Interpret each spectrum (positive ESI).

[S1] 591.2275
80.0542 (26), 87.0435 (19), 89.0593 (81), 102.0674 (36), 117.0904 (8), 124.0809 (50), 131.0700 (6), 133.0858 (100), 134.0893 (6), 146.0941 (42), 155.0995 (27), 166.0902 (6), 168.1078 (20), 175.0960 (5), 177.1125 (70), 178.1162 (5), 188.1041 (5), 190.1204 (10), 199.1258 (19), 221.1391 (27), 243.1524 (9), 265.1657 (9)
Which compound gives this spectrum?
Low-mass fragments fit 89.0593 C4H9O2+, 87.0435 C4H7O2+. No formula scored well. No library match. Observed at 4.5 min.

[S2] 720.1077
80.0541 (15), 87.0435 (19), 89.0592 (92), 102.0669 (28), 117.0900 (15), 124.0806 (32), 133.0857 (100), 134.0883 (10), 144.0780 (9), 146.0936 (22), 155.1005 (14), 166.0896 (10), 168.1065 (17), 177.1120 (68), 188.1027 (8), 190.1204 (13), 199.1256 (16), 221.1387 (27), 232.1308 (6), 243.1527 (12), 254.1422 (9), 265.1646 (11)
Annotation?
Low-mass fragments fit 89.0592 C4H9O2+, 87.0435 C4H7O2+. No formula scored well. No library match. Observed at 4.5 min.

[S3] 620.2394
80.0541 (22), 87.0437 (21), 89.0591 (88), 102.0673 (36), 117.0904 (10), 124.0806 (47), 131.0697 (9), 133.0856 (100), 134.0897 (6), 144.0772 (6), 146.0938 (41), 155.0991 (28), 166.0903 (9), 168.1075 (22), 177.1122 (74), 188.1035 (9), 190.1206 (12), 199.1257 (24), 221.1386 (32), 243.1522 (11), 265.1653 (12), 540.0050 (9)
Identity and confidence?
Low-mass fragments fit 89.0591 C4H9O2+, 87.0437 C4H7O2+. No formula scored well. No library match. Observed at 4.5 min.

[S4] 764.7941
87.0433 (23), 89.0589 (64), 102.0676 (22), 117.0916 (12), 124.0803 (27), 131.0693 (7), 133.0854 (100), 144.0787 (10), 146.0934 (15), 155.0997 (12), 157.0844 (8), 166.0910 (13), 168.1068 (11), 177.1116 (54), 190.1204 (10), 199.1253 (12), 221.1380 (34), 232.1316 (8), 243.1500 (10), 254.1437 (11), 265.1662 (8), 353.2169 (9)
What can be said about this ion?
Low-mass fragments fit 117.0916 C6H13O2+, 89.0589 C4H9O2+, 87.0433 C4H7O2+. No formula scored well. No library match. Observed at 4.5 min.

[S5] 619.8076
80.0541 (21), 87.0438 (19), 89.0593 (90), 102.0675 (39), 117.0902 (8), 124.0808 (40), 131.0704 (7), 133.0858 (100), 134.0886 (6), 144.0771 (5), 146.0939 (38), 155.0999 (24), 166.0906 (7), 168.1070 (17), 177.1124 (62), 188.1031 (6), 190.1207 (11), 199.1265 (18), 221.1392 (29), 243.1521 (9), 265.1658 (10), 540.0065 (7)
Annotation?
Low-mass fragments fit 131.0704 C6H11O3+, 89.0593 C4H9O2+, 87.0438 C4H7O2+. No formula scored well. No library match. Observed at 4.5 min.

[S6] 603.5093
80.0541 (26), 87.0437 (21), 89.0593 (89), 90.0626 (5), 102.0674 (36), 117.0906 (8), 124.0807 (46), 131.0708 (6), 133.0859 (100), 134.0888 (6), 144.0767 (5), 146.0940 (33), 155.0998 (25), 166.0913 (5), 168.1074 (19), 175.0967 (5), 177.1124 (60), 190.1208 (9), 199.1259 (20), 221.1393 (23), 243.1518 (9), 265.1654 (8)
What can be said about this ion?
Low-mass fragments fit 131.0708 C6H11O3+, 89.0593 C4H9O2+, 87.0437 C4H7O2+. No formula scored well. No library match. Observed at 4.5 min.

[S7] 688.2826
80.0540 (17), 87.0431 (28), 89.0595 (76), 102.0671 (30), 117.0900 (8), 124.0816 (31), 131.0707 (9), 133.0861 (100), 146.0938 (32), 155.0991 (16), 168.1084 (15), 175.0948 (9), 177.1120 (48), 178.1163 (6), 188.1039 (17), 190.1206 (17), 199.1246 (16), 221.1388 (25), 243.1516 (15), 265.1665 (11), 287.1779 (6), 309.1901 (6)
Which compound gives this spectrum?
Low-mass fragments fit 131.0707 C6H11O3+, 89.0595 C4H9O2+, 87.0431 C4H7O2+. No formula scored well. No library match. Observed at 4.5 min.

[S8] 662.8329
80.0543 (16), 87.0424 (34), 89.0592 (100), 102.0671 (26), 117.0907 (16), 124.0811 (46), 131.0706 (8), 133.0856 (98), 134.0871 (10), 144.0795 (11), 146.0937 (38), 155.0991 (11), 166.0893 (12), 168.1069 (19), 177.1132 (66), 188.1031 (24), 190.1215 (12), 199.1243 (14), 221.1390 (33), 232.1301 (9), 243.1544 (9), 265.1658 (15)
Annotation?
Low-mass fragments fit 131.0706 C6H11O3+, 89.0592 C4H9O2+. No formula scored well. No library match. Observed at 4.5 min.

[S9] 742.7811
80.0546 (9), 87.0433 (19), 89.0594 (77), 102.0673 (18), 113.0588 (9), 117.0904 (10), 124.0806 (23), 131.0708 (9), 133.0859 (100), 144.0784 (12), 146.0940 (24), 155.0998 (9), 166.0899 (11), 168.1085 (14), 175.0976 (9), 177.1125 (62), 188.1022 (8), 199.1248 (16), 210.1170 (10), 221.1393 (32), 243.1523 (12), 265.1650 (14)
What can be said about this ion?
Low-mass fragments fit 131.0708 C6H11O3+, 89.0594 C4H9O2+, 87.0433 C4H7O2+. No formula scored well. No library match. Observed at 4.5 min.

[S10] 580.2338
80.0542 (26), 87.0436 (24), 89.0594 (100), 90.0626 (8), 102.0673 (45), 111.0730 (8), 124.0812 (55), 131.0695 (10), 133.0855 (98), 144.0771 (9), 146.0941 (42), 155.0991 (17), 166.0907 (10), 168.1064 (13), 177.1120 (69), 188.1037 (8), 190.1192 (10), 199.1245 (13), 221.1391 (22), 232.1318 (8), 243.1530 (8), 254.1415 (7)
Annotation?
Low-mass fragments fit 89.0594 C4H9O2+, 87.0436 C4H7O2+. No formula scored well. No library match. Observed at 4.5 min.

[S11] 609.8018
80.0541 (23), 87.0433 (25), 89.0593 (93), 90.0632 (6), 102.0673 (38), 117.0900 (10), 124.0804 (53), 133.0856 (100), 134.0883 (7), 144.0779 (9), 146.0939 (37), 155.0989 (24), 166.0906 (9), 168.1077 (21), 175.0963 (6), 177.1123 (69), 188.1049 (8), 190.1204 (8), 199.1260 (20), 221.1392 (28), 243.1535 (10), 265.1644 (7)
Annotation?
Low-mass fragments fit 89.0593 C4H9O2+, 87.0433 C4H7O2+. No formula scored well. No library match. Observed at 4.5 min.

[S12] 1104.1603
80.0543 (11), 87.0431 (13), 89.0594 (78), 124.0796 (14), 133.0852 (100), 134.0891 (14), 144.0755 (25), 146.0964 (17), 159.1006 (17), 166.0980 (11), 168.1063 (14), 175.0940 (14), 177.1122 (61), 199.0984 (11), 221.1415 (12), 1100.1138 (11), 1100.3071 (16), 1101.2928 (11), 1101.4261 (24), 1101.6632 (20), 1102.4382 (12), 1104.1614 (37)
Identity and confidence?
Low-mass fragments fit 146.0964 C10H12N+, 144.0755 C5H10N3O2+, 89.0594 C4H9O2+, 87.0431 C4H7O2+. No formula scored well. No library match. Observed at 4.5 min.

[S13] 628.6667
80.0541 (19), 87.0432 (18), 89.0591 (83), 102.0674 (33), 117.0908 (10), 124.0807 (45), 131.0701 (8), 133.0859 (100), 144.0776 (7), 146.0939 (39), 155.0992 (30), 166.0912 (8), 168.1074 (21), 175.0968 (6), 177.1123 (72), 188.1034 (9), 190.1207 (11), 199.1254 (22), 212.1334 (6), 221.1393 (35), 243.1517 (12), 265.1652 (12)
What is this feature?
Low-mass fragments fit 89.0591 C4H9O2+, 87.0432 C4H7O2+. No formula scored well. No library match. Observed at 4.5 min.

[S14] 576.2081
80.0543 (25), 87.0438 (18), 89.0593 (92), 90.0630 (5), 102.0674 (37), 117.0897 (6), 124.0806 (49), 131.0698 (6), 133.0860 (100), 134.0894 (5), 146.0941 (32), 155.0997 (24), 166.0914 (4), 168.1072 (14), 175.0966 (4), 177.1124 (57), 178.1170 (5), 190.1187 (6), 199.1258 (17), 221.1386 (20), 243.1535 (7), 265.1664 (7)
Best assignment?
Low-mass fragments fit 89.0593 C4H9O2+, 87.0438 C4H7O2+. No formula scored well. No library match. Observed at 4.5 min.

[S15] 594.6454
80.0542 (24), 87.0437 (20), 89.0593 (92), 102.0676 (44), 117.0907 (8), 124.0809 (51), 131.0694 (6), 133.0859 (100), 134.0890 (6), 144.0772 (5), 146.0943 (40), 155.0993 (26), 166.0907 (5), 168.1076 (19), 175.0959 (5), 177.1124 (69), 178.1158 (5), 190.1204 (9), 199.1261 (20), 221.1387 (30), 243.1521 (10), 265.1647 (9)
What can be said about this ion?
Low-mass fragments fit 89.0593 C4H9O2+, 87.0437 C4H7O2+. No formula scored well. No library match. Observed at 4.5 min.

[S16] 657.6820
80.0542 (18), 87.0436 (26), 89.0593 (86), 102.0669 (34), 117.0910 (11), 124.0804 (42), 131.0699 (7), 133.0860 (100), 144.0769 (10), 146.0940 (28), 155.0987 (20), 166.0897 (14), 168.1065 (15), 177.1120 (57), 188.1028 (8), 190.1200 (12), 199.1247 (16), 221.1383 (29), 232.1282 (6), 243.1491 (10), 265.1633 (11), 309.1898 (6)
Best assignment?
Low-mass fragments fit 89.0593 C4H9O2+, 87.0436 C4H7O2+. No formula scored well. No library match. Observed at 4.5 min.

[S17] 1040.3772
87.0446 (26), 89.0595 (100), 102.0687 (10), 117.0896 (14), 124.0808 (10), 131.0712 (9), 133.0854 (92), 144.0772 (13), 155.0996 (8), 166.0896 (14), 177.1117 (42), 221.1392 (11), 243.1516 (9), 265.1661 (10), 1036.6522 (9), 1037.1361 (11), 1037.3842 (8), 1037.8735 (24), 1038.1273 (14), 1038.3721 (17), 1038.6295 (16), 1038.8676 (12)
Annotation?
Low-mass fragments fit 89.0595 C4H9O2+, 87.0446 C4H7O2+. No formula scored well. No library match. Observed at 4.5 min.

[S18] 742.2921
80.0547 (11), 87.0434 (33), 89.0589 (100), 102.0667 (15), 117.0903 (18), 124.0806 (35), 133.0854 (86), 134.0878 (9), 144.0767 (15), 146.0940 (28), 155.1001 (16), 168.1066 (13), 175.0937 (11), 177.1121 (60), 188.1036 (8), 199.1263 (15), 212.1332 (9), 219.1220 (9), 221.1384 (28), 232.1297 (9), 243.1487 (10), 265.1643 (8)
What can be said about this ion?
Low-mass fragments fit 89.0589 C4H9O2+, 87.0434 C4H7O2+. No formula scored well. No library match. Observed at 4.5 min.

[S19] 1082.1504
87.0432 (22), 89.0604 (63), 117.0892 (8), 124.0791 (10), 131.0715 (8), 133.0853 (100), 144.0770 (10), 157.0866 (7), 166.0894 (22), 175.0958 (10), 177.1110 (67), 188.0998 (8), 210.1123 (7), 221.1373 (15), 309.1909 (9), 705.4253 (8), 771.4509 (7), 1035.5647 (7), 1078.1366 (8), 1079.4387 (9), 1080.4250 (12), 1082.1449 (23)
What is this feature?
Low-mass fragments fit 157.0866 C8H13O3+, 89.0604 C4H9O2+, 87.0432 C4H7O2+. No formula scored well. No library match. Observed at 4.5 min.

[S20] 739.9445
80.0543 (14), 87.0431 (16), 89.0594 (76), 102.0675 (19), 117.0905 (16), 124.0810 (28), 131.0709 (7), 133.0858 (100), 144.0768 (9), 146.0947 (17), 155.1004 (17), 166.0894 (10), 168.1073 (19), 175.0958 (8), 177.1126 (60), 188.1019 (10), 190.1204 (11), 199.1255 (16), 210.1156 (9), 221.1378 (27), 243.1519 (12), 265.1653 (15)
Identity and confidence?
Low-mass fragments fit 131.0709 C6H11O3+, 89.0594 C4H9O2+, 87.0431 C4H7O2+. No formula scored well. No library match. Observed at 4.5 min.

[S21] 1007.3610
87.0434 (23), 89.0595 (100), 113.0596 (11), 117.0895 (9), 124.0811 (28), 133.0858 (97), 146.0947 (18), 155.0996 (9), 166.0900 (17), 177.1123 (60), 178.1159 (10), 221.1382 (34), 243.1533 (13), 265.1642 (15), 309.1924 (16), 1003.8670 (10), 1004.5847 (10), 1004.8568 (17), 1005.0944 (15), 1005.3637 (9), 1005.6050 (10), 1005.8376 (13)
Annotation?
Low-mass fragments fit 89.0595 C4H9O2+, 87.0434 C4H7O2+. No formula scored well. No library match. Observed at 4.5 min.

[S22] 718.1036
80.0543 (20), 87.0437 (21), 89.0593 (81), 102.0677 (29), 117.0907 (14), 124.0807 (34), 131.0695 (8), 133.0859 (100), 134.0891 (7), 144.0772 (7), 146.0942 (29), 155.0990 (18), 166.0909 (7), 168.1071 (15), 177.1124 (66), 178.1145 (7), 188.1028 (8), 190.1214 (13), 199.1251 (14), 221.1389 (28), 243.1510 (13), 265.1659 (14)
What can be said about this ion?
Low-mass fragments fit 89.0593 C4H9O2+, 87.0437 C4H7O2+. No formula scored well. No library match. Observed at 4.5 min.

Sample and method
Source: Homo sapiens
MS platform: maXis
Study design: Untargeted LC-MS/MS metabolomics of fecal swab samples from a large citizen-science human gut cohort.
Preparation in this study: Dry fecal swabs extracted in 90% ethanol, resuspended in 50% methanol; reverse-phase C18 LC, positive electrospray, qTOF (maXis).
Material: feces
Clinical group: unhealthy (not otherwise specified)
Extract: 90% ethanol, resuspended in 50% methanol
Study: AmericanGut3K dataset
